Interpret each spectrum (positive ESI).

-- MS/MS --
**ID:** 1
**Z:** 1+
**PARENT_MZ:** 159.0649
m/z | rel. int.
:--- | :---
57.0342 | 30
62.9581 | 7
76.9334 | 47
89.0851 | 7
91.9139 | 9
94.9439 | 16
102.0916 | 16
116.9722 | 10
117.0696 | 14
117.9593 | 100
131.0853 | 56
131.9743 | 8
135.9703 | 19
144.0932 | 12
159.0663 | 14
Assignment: Likely inorganic or metal-containing ion. This scan alone may not settle the call. Retention time: 426 s.

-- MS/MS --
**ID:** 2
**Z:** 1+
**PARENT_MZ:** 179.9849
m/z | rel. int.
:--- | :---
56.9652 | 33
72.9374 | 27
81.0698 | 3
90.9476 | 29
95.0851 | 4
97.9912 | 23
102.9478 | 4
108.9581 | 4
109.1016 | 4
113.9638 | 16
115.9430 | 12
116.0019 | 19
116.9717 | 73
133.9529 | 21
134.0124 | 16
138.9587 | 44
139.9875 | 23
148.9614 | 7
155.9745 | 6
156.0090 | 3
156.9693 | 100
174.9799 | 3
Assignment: Likely iron adduct ion: FeC5H6N3O+. Retention time: 427 s.

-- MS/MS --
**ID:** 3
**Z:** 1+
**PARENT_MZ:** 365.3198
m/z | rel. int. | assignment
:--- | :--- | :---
65.0758 | 5 | 
81.0698 | 8 | C6H9+
95.0853 | 25 | C7H11+
109.1008 | 11 | C8H13+
121.1008 | 13 | C9H13+
147.1165 | 7 | C11H15+
149.1328 | 12 | C11H17+
161.1323 | 25 | C12H17+
163.1488 | 13 | C12H19+
175.1481 | 9 | C13H19+
177.1636 | 6 | C13H21+
187.1476 | 12 | C14H19+
227.1796 | 14 | C17H23+
365.3198 | 100 | C27H41+ precursor
Assignment: Tentative composition C27H41+. Retention time: 428 s.

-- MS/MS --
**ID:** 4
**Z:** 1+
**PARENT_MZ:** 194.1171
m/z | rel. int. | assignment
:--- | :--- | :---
58.0655 | 20 | C3H8N+
70.9420 | 1 | 
71.9520 | 17 | 
78.9678 | 1 | 
81.0698 | 2 | 
93.0695 | 3 | C7H9+
95.0853 | 3 | C7H11+
107.0487 | 3 | C7H7O+
107.0851 | 2 | 
109.1010 | 2 | 
111.9682 | 23 | 
112.9667 | 5 | 
112.9785 | 4 | 
121.1009 | 2 | 
129.9786 | 6 | 
130.9659 | 7 | 
135.0438 | 66 | C8H7O2+
135.1162 | 2 | 
139.1119 | 2 | 
148.9766 | 19 | 
194.1170 | 100 | C11H16NO2+ precursor
Assignment: [M]+ of C11H16NO2; best candidate, uncertain: (4-carboxyphenyl)methyl-trimethylazanium, C[N+](C)(C)Cc1ccc(C(=O)O)cc1. Retention time: 429 s.
Ranked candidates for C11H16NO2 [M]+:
- 52% (4-carboxyphenyl)methyl-trimethylazanium, C[N+](C)(C)Cc1ccc(C(=O)O)cc1
- 48% other

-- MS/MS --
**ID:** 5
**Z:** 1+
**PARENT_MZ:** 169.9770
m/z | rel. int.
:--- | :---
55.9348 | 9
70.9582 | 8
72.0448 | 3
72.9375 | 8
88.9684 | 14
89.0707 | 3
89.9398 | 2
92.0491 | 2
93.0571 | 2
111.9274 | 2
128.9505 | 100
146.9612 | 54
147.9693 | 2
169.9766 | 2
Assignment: Likely inorganic or metal-containing ion. Retention time: 430 s.

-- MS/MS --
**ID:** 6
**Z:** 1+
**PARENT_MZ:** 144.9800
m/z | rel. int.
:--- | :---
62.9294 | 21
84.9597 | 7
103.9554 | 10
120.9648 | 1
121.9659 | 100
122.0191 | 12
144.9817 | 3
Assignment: Likely inorganic or metal-containing ion. Retention time: 433 s.

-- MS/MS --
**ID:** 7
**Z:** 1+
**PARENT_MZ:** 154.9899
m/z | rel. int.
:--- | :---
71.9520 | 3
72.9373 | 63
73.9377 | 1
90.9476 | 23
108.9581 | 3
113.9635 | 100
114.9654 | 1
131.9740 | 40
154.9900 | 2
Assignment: Likely inorganic or metal-containing ion. Retention time: 434 s.

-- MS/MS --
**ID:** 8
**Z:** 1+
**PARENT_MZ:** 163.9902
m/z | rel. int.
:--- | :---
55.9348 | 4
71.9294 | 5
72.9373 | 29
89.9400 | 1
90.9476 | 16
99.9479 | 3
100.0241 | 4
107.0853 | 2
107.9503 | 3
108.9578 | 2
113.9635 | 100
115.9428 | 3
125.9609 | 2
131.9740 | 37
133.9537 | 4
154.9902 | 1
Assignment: Likely inorganic or metal-containing ion. Retention time: 436 s.

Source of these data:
Organism: Mus musculus
MS platform: Q Exactive
Strain: C57BL/6N
Method: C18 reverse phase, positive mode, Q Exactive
Material: stool
Time: post stress
Latitude and longitude as deposited: 42.06 N, 87.67 W
Sleep: sleep deprivation
Extract: methanol-water (1:1)
Treatment: BBS (control)
Title: ONR Primary - Stool
MassIVE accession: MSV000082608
